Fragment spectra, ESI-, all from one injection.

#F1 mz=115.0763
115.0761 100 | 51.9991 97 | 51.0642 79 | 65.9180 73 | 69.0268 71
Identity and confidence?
Composition C6H11O2-; not identified further. This scan alone may not settle the call. Some main peaks are unassigned, so the spectrum may be mixed. The spectrum may be mixed. Observed at 20.1 min. Energy setting: 35.

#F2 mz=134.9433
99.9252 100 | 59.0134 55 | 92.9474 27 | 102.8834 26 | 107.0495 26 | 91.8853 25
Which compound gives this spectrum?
No annotation. The spectrum may be mixed. Observed at 20.1 min. Energy setting: 35.

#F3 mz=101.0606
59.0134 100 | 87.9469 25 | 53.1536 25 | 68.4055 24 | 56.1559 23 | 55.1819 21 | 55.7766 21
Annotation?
Composition C5H9O2-; not identified further. This scan alone may not settle the call. Some main peaks are unassigned, so the spectrum may be mixed. Observed at 20.1 min. Energy setting: 35.

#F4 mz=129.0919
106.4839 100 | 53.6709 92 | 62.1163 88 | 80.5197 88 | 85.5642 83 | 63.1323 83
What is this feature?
Best ion formula, uncertain: C7H13O2-. This scan alone may not settle the call. Some main peaks are unassigned, so the spectrum may be mixed. The spectrum may be mixed. Observed at 20.1 min. Energy setting: 35.

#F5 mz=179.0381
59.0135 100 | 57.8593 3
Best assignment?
C6H11O4S-; most likely C6H12O4S as [M-H]-. No structure assigned. This scan alone may not settle the call. Observed at 20.2 min. Energy setting: 35.
Annotated peaks: m/z 59.0135 C2H3O2-

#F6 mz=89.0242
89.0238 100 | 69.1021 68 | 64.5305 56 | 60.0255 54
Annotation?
Composition C3H5O3-; not identified further. May be an in-source fragment. Some main peaks are unassigned, so the spectrum may be mixed. Observed at 20.2 min. Energy setting: 35.

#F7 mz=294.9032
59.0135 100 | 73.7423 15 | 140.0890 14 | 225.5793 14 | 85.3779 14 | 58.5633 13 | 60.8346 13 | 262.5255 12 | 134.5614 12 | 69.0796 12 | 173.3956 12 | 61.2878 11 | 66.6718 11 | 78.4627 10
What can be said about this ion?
Probably not a sample metabolite as such: salt cluster ion, C4H6O8ClK2-. This scan alone may not settle the call. Observed at 20.2 min. Energy setting: 35.

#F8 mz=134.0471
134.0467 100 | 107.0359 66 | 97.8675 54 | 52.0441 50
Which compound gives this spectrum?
Best ion formula, uncertain: C5H4N5-. Observed at 20.2 min. Energy setting: 35.

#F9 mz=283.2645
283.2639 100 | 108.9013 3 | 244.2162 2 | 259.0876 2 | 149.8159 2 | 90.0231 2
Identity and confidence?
Composition C18H35O2-; not identified further. This scan alone may not settle the call. Observed at 20.2 min. Energy setting: 35.

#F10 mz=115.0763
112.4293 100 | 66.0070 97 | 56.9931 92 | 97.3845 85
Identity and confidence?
Best ion formula, uncertain: C6H11O2-. This scan alone may not settle the call. Some main peaks are unassigned, so the spectrum may be mixed. The spectrum may be mixed. Observed at 20.2 min. Energy setting: 35.

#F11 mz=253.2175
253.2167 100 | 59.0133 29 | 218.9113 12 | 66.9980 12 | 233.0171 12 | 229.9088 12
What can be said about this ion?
Best ion formula, uncertain: C16H29O2-. Observed at 20.3 min. Energy setting: 35.

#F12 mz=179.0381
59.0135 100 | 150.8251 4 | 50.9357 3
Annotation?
C6H11O4S-; most likely C6H12O4S as [M-H]-. No structure assigned. This scan alone may not settle the call. Observed at 20.3 min. Energy setting: 35.
Annotated peaks: m/z 59.0135 C2H3O2-

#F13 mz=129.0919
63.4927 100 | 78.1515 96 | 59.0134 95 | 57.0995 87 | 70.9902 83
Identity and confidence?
Best ion formula, uncertain: C7H13O2-. This scan alone may not settle the call. Some main peaks are unassigned, so the spectrum may be mixed. The spectrum may be mixed. Observed at 20.3 min. Energy setting: 35.

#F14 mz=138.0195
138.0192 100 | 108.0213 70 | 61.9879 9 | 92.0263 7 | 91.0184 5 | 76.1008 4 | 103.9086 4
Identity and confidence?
Composition C6H4NO3-; not identified further. Observed at 20.3 min. Energy setting: 35.

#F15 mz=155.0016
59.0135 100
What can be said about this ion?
Best ion formula, uncertain: C3H7O5S-. The call may need more than this one scan. Observed at 20.3 min. Energy setting: 35.
Annotated peaks: m/z 59.0135 C2H3O2-
Structure candidates for C3H8O5S [M-H]-, most likely first: LLQ, O=S(=O)(O)CC(O)CO, p=0.45; 2,2-dihydroxypropane-1-sulfonic acid, CC(O)(O)CS(=O)(=O)O, p=0.03; none of these, p=0.52

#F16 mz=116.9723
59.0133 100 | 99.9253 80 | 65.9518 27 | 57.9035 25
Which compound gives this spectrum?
Reads as inorganic or metal-containing ion. The spectrum may be mixed. Observed at 20.3 min. Energy setting: 35.

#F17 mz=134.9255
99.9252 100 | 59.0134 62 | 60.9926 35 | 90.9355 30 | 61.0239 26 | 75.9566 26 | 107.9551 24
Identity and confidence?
Mass differences fit CO2 to 90.9355. The spectrum may be mixed. Observed at 20.3 min. Energy setting: 35.

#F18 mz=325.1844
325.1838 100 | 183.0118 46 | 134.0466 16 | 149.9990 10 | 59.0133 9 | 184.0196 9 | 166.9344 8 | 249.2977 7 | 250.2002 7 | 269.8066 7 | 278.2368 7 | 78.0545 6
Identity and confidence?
Best ion formula, uncertain: C18H29O3S-. This scan alone may not settle the call. Observed at 20.3 min. Energy setting: 35.

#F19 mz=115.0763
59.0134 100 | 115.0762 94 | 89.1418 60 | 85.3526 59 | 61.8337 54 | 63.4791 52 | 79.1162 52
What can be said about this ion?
Best ion formula, uncertain: C6H11O2-. This scan alone may not settle the call. Some main peaks are unassigned, so the spectrum may be mixed. The spectrum may be mixed. Observed at 20.3 min. Energy setting: 35.

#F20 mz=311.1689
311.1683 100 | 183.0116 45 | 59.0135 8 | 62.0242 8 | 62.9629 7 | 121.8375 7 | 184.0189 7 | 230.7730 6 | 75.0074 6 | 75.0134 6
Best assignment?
C17H27O3S-; most likely C17H28O3S as [M-H]-. No structure assigned. Class: Benzene and substituted derivatives. This scan alone may not settle the call. Observed at 20.3 min. Energy setting: 35.
Annotated peaks: m/z 59.0135 C2H3O2-; m/z 183.0116 C8H7O3S-; m/z 184.0189 C8H8O3S-•; m/z 311.1683 C17H27O3S- precursor
Structure candidates for C17H28O3S [M-H]-, most likely first: 4-undecan-3-ylbenzenesulfonic acid, CCCCCCCCC(CC)c1ccc(S(=O)(=O)O)cc1, p=0.12; 4-undecan-6-ylbenzenesulfonic acid, CCCCCC(CCCCC)c1ccc(S(=O)(=O)O)cc1, p=0.10; C11-LAS, CCCCCCC(CCCC)c1ccc(S(=O)(=O)O)cc1, p=0.06; 4-undecan-2-ylbenzenesulfonic acid, CCCCCCCCCC(C)c1ccc(S(=O)(=O)O)cc1, p=0.06; none of these, p=0.66

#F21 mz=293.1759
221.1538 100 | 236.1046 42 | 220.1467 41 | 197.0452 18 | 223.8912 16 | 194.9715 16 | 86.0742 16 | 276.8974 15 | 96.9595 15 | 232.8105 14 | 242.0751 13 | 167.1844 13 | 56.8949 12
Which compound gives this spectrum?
Composition C17H25O4-; not identified further. This scan alone may not settle the call. Observed at 20.4 min. Energy setting: 35.
Annotated peaks: m/z 220.1467 C14H20O2-•; m/z 221.1538 C14H21O2-; m/z 236.1046 C13H16O4-•

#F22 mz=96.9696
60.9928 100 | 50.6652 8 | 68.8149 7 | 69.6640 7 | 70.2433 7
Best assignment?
Best ion formula, uncertain: CH2ClO3-. This scan alone may not settle the call. Observed at 20.4 min. Energy setting: 35.
Annotated peaks: m/z 60.9928 CHO3-
Structure candidates, most likely first: chloromethanetriol, OC(O)(O)Cl as [M-H]-, p=0.15; Carbonic acid, O=C(O)O as [M+Cl]-, p=0.14; none of these, p=0.71

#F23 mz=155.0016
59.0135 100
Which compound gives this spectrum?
Best ion formula, uncertain: C3H7O5S-. The call may need more than this one scan. Observed at 20.4 min. Energy setting: 35.
Annotated peaks: m/z 59.0135 C2H3O2-
Structure candidates for C3H8O5S [M-H]-, most likely first: LLQ, O=S(=O)(O)CC(O)CO, p=0.45; 2,2-dihydroxypropane-1-sulfonic acid, CC(O)(O)CS(=O)(=O)O, p=0.03; none of these, p=0.52

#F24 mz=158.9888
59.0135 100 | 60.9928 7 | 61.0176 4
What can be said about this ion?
Candidate ion formulas, none certain: C3H8ClO3S- 0.12. Observed at 20.4 min. Energy setting: 35.

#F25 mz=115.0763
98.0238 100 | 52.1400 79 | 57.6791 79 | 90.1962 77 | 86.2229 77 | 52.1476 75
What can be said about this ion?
Best ion formula, uncertain: C6H11O2-. This scan alone may not settle the call. Some main peaks are unassigned, so the spectrum may be mixed. The spectrum may be mixed. Observed at 20.4 min. Energy setting: 35.

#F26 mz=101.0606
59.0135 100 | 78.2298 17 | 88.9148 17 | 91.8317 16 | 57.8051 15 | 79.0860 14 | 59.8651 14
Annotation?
Best ion formula, uncertain: C5H9O2-. Observed at 20.4 min. Energy setting: 35.
Annotated peaks: m/z 59.0135 C2H3O2-

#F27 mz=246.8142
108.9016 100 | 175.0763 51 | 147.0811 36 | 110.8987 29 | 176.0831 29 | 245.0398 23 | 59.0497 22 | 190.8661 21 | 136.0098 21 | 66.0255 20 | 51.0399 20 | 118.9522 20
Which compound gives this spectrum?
Reads as inorganic or metal-containing ion. This scan alone may not settle the call. The spectrum may be mixed. Observed at 20.4 min. Energy setting: 35.

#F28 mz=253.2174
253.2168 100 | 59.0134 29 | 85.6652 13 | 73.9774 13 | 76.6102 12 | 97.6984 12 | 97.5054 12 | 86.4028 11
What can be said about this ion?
Best ion formula, uncertain: C16H29O2-. This scan alone may not settle the call. Observed at 20.4 min. Energy setting: 35.

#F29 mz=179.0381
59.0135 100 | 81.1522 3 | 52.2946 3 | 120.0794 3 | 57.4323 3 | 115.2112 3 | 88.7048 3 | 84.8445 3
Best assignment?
C6H11O4S-; most likely C6H12O4S as [M-H]-. No structure assigned. This scan alone may not settle the call. Observed at 20.4 min. Energy setting: 35.
Annotated peaks: m/z 59.0135 C2H3O2-

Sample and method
Organism or sample type: Vibrio cholerae
MS platform: Thermo Fusion Orbitrap
Strain: N16961 background
Method: hilic neg
Material: bacterial cells
Data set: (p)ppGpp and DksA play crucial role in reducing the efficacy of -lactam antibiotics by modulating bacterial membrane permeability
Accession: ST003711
